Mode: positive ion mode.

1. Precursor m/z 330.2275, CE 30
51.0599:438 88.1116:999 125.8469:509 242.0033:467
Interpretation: Tentative composition C17H32NO5+. Some main peaks are unassigned, so the spectrum may be mixed. The spectrum may be mixed. RT = 267 s

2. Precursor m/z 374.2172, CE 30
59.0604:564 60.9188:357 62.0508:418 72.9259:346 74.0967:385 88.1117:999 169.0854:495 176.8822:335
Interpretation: Tentative composition C18H32NO7+. This scan alone may not settle the call. Some main peaks are unassigned, so the spectrum may be mixed. The spectrum may be mixed. RT = 266 s

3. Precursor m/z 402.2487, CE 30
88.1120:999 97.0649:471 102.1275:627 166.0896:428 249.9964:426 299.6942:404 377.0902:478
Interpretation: Tentative composition C20H36NO7+. This scan alone may not settle the call. The spectrum may be mixed. RT = 267 s.
Annotated peaks: m/z 88.1120 C5H14N+; m/z 97.0649 C6H9O+; m/z 102.1275 C6H16N+

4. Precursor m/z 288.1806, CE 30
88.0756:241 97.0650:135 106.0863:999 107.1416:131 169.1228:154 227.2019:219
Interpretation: Tentative composition C14H26NO5+. This scan alone may not settle the call. The spectrum may be mixed. RT = 268 s.
Annotated peaks: m/z 88.0756 C4H10NO+; m/z 97.0650 C6H9O+; m/z 106.0863 C4H12NO2+; m/z 169.1228 C10H17O2+

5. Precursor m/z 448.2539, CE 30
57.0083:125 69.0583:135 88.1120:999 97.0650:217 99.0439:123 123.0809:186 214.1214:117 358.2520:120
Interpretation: Low-mass fragments fit 99.0439 C5H7O2+, 97.0650 C6H9O+, 88.1120 C5H14N+. The spectrum may be mixed. RT = 266 s

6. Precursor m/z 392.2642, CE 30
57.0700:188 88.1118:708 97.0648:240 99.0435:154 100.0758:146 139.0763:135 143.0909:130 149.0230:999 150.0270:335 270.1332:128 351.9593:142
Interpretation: Tentative composition C19H38NO7+. This ion alone may not settle the call. The spectrum may be mixed. RT = 267 s.
Annotated peaks: m/z 57.0700 C4H9+; m/z 88.1118 C5H14N+; m/z 97.0648 C6H9O+; m/z 99.0435 C5H7O2+; m/z 100.0758 C5H10NO+; m/z 149.0230 C8H5O3+

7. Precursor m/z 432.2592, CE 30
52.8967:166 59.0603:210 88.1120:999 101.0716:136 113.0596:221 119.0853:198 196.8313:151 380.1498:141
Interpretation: Low-mass fragments fit 119.0853 C9H11+, 113.0596 C6H9O2+, 88.1120 C5H14N+, 59.0603 C2H7N2+. The spectrum may be mixed. RT = 266 s

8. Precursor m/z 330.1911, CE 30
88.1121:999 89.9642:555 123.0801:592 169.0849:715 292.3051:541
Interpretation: Tentative composition C16H28NO6+. The spectrum may be mixed. RT = 268 s.
Annotated peaks: m/z 88.1121 C5H14N+; m/z 123.0801 C8H11O+; m/z 169.0849 C9H13O3+

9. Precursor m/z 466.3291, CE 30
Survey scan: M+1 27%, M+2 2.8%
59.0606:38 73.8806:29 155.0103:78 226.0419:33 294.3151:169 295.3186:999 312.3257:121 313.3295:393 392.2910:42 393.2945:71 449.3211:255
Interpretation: Tentative composition C23H49NO6P+. RT = 267 s

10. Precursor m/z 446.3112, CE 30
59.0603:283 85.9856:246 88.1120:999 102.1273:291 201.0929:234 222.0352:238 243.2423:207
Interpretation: Low-mass fragments fit 102.1273 C6H16N+, 88.1120 C5H14N+, 59.0603 C2H7N2+. The spectrum may be mixed. RT = 268 s

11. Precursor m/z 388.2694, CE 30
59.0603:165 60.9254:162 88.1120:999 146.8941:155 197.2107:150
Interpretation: Tentative composition C20H38NO6+. This scan alone may not settle the call. The spectrum may be mixed. RT = 267 s.
Annotated peaks: m/z 88.1120 C5H14N+

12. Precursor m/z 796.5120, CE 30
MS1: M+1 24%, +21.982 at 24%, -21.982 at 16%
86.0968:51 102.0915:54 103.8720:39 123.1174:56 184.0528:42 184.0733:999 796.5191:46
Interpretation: Probably PS 37:5, C43H74NO10P, as [M+H]+. RT = 266 s.
Annotated peaks: m/z 86.0968 C5H12N+; m/z 102.0915 C5H12NO+; m/z 123.1174 C9H15+; m/z 184.0733 C5H15NO4P+; m/z 796.5191 C43H75NO10P+ precursor

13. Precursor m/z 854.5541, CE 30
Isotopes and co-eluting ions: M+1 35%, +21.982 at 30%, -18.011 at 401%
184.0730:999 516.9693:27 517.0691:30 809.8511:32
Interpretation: Ion C46H81NO11P+, likely [M+H]+ of C46H80NO11P; structure open. RT = 266 s.
Chance of each structure for C46H80NO11P [M+H]+: PC(18:4(6Z,9Z,12Z,15Z)/PGF1alpha), CCC=CCC=CCC=CCC=CCCCCC(=O)OCC(COP(=O)([O-])OCC[N+](C)(C)C)OC(=O)CCCCCCC1C(O)CC(O)C1C=CC(O)CCCCC, p=0.09; CCC=CCC(O)C=CC1C2CC(OO2)C1CC=CCCCC(=O)OC(COC(=O)CCCCCCCC=CCCCCCCCC)COP(=O)([O-])OCC[N+](C)(C)C, p=0.04; other, p=0.87
Annotated peaks: m/z 184.0730 C5H15NO4P+

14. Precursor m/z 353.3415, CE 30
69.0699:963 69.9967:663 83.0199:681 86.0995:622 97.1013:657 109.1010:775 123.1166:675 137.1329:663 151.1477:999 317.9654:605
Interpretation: Tentative composition C23H45O2+. The spectrum may be mixed. RT = 267 s.
Chance of each structure for C23H44O2 [M+H]+: CC(C)C(C)OC1CCCC(CC(OCC2(C)CCCC2)C(C)C)C1, p=0.08; [(Z)-octadec-9-enyl] 3-methylbutanoate, CCCCCCCCC=CCCCCCCCCOC(=O)CC(C)C, p=0.06; C=CCCCCCOC(=O)CCCCCCCCCCCCCCC (in silico), p=0.04; other, p=0.82
Annotated peaks: m/z 69.0699 C5H9+; m/z 97.1013 C7H13+; m/z 109.1010 C8H13+; m/z 123.1166 C9H15+; m/z 137.1329 C10H17+; m/z 151.1477 C11H19+

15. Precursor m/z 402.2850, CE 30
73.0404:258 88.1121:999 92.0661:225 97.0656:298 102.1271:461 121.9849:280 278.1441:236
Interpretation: Tentative composition C21H40NO6+. The spectrum may be mixed. RT = 267 s.
Annotated peaks: m/z 88.1121 C5H14N+; m/z 97.0656 C6H9O+; m/z 102.1271 C6H16N+

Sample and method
Organism or sample type: Caenorhabditis elegans
MS platform: Thermo Orbitrap ID-X Tribrid
Material: whole worms (day 1 adults)
Genotype: wild type
Method: positive mode lipidomics, C18
Time: day 1 adult
Medium: NGM plates with OP50, 51 mM NaCl
Sample metadata: sample source: C.Elegans tissue
Project: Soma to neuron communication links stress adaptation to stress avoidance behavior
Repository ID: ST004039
